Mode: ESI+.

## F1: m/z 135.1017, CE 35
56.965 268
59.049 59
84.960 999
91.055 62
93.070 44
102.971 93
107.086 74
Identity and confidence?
Ion formula probably C6H15O3+. Much of the strong signal is not assigned to this ion. The spectrum may be mixed. Retention time: 13.9 min.

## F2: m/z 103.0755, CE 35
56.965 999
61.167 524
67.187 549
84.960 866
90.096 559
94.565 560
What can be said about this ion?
Ion formula probably C5H11O2+. A better scan would help confirm this. Much of the strong signal is not assigned to this ion. The spectrum may be mixed. Retention time: 13.9 min.

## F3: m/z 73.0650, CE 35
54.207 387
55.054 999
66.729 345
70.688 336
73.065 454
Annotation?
The ion is C4H9O+. A better scan would help confirm this. Retention time: 13.9 min.

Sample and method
Source: Vibrio cholerae
Instrument: Thermo Fusion Orbitrap
Study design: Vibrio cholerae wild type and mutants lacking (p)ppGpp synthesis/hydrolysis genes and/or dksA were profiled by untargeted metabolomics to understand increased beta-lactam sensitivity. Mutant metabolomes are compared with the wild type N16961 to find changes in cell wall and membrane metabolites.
Method: rp pos
Strain: N16961 background
Material: bacterial cells
This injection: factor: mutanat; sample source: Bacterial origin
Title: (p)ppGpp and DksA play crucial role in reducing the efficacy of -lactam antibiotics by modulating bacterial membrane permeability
